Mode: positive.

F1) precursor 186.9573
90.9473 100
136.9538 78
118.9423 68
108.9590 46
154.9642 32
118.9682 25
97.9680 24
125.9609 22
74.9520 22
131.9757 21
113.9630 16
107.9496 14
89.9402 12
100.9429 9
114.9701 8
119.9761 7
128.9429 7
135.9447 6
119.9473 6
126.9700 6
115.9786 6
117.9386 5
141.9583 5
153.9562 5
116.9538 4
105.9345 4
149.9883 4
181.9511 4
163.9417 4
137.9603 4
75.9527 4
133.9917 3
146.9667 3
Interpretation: Likely inorganic or metal-containing ion. (p = 0.80). Observed at 0.2 min.

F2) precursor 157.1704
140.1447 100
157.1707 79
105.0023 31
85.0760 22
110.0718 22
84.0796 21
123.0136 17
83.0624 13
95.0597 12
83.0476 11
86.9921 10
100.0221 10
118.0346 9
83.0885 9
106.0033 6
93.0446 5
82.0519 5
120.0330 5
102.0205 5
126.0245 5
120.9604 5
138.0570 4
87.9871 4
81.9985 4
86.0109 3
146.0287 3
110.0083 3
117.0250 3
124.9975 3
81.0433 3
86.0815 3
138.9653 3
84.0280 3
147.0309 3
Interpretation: Tentative composition C9H21N2+. This scan alone may not settle the call. Observed at 0.3 min.

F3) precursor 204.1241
85.0284 100 C4H5O2+
204.1234 19 C9H18NO4+ (precursor)
174.9860 11
156.9743 5
84.0804 4
86.0311 3
Interpretation: The ion is C9H18NO4+. This scan alone may not settle the call. (p = 0.95). Observed at 0.3 min.

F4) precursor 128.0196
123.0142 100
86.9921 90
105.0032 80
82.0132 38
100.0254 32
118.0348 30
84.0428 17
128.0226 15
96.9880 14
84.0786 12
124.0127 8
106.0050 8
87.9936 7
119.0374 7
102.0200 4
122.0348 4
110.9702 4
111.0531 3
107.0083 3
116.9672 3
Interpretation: Likely magnesium adduct ion: MgC3H6NO3+. (p = 0.66). Observed at 0.3 min.

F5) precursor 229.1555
229.1559 100 C11H21N2O3+ (precursor)
142.0870 74 C7H12NO2+ (C4H9NO lost)
184.0123 24
96.0815 14 C6H10N+
181.9807 7
143.0919 6
98.0603 6 C5H8NO+
166.0035 6
186.0131 6
174.9872 6
181.9976 6
190.9621 5
163.9814 5
136.0699 5
97.0874 4
207.0302 4
114.0532 4
136.0454 4
176.9889 4
204.9777 4
136.9337 3
191.0076 3
114.0901 3 C6H12NO+
202.0238 3
202.9488 3
106.0708 3
200.0109 3
183.0092 3
120.0485 3
170.0791 3
179.0779 3
199.9861 3
172.9517 2
182.0530 2
Interpretation: [M]+ of C11H21N2O3; best candidate, uncertain: Tmap, CC(C(=O)N1CCCC1C(=O)[O-])[N+](C)(C)C. This scan alone may not settle the call. (p = 0.63). Observed at 0.3 min.
Candidates for C11H20N2O3 [M]+, with the chance of each: 63% Tmap, CC(C(=O)N1CCCC1C(=O)[O-])[N+](C)(C)C | 37% none of these

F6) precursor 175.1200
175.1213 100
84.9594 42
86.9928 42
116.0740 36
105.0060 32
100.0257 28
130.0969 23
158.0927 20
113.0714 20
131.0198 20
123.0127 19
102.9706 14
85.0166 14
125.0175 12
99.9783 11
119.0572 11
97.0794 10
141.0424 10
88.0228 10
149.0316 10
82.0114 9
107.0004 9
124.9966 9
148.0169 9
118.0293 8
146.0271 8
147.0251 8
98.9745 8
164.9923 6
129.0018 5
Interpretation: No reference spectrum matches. No confident formula. Precursor loses NH3 to 158.0927, C4H8 to 119.0572. Small ions: 113.0714 C5H9N2O+. Observed at 0.4 min.

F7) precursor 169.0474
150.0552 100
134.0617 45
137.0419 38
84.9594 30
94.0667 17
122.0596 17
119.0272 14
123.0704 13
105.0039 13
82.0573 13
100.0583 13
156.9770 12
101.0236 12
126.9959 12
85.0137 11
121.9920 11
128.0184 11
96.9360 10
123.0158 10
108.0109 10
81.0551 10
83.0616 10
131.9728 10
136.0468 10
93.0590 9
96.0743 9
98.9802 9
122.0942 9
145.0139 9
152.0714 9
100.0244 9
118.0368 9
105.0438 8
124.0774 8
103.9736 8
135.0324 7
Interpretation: Tentative composition C6H10NaO4+. This spectrum alone may not be enough to confirm it. Much of the strong signal is not assigned to this ion. Observed at 0.4 min.

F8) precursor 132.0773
90.0549 100 C3H8NO2+ (CH2N2 lost)
132.0770 57 C4H10N3O2+ (precursor)
87.0549 12 C3H7N2O+ (CH3NO lost)
87.0789 5
105.0016 5
114.0670 4 C4H8N3O+ (H2O lost)
86.9922 4
123.0136 3
Interpretation: Likely Creatine, CN(CC(=O)O)C(=N)N (C4H9N3O2, [M+H]+). Likely class: Carboxylic acids and derivatives. (p = 0.85). Observed at 0.4 min.
Candidates for C4H9N3O2 [M+H]+, with the chance of each: 85% Creatine, CN(CC(=O)O)C(=N)N | 15% none of these

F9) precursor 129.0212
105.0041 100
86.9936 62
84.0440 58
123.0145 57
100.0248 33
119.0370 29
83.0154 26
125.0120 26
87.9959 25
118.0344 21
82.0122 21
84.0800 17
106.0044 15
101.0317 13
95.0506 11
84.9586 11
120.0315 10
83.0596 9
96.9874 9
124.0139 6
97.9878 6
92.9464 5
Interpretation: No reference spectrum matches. No confident formula. Precursor loses CH2O2 to 83.0154. Observed at 0.4 min.

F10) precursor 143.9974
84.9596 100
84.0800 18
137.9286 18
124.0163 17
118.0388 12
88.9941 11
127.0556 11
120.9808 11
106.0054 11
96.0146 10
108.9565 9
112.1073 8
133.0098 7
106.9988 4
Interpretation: Likely calcium adduct ion: CaC4H5N2Na+. This scan alone may not settle the call. (p = 0.58). Observed at 0.4 min.

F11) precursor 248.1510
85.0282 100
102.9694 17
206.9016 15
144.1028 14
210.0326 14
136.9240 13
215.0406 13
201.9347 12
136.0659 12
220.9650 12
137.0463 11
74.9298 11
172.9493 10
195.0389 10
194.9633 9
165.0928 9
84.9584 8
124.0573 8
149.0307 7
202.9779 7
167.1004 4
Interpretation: The ion is C11H22NO5+. This scan alone may not settle the call. Much of the strong signal is not assigned to this ion. Observed at 0.5 min.

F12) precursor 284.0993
152.0577 100
135.0309 38 C5H3N4O+
153.0410 32 C5H5N4O2+
205.9367 18
119.0347 15
111.0298 11
110.0447 10 C2H8NO4+
142.0855 10 C7H12NO2+
180.9317 9
204.9482 9
186.0005 9
162.9612 8
203.9225 8
168.0968 8
93.0669 8 C2H9N2O2+
136.0535 7
123.0551 7 C6H7N2O+
190.9164 7
204.9785 7
106.9766 7
211.8963 7
213.9602 7
213.9382 7
208.8617 6
178.0701 6 C6H12NO5+
154.0580 6
82.9542 5
184.8976 5
197.0182 5 C7H5N2O5+ (C3H9N3 lost)
133.0525 5
202.9677 5
197.9361 5
90.9454 5
160.1584 5
206.9297 5
213.1041 5
Interpretation: C10H14N5O5+; most likely C10H13N5O5 as [M+H]+. No structure assigned. Likely class: Purine nucleosides. (p = 0.85). Observed at 0.5 min.
Candidates for C10H13N5O5 [M+H]+, with the chance of each: 22% Guanosine, Nc1nc2c(ncn2C2OC(CO)C(O)C2O)c(=O)[nH]1 | 3% 7-beta-Ribofuranosylguanine, Nc1nc2ncn(C3OC(CO)C(O)C3O)c2c(=O)[nH]1 | 75% none of these

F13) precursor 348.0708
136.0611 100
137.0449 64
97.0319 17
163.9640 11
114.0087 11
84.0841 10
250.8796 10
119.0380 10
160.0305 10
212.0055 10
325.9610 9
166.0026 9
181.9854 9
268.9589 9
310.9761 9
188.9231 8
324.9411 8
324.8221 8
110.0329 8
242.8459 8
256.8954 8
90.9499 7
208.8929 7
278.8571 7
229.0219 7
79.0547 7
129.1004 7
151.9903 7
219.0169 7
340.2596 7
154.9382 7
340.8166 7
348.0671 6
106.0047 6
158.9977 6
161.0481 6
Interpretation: Likely adenosine 5'-monophosphate, Nc1ncnc2c1ncn2C1OC(COP(=O)(O)O)C(O)C1O or a close isomer (C10H14N5O7P, [M+H]+). Observed at 0.5 min.

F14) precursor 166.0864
120.0819 100 C8H10N+ phenylalanine immonium
84.9616 72
103.0543 34 C8H7+ (CH5NO2 lost)
102.9710 21
120.9805 17
91.0539 13 C7H7+ benzyl/tropylium
124.0828 12
136.9572 10
95.0481 8 C6H7O+ (C3H5NO lost)
166.0867 8 C9H12NO2+ (precursor)
119.0408 7
133.9806 7
83.0143 7
107.0508 7
137.0404 6
105.0460 6
123.0143 6
159.0058 6
92.0378 6
132.0474 6
116.0662 5
121.0775 5
Interpretation: Likely Phenylalanine, NC(Cc1ccccc1)C(=O)O (C9H11NO2, [M+H]+). This scan alone may not settle the call. (p = 0.82). Observed at 0.6 min.
Candidates for C9H11NO2 [M+H]+, with the chance of each: 82% Phenylalanine, NC(Cc1ccccc1)C(=O)O | 18% none of these

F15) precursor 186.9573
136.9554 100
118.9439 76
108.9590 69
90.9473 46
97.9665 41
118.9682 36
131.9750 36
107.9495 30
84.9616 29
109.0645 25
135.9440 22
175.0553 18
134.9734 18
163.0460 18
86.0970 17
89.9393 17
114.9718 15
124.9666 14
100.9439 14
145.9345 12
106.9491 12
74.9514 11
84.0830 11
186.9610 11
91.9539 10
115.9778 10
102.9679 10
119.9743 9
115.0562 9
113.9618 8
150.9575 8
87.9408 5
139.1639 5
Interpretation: Likely inorganic or metal-containing ion. (p = 0.80). Observed at 0.7 min.

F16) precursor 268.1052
136.0621 100 C5H6N5+ protonated adenine
137.0468 32 C5H5N4O+
119.0356 11 C5H3N4+
110.0350 3
Interpretation: Likely Adenosine, Nc1ncnc2c1ncn2C1OC(CO)C(O)C1O (C10H13N5O4, [M+H]+). (p = 0.84). Observed at 0.8 min.
Candidates for C10H13N5O4 [M+H]+, with the chance of each: 84% Adenosine, Nc1ncnc2c1ncn2C1OC(CO)C(O)C1O | 16% none of these

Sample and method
Sample origin: Mus musculus
Instrument: maXis
Material: heart tissue
Health: uninfected control
Study: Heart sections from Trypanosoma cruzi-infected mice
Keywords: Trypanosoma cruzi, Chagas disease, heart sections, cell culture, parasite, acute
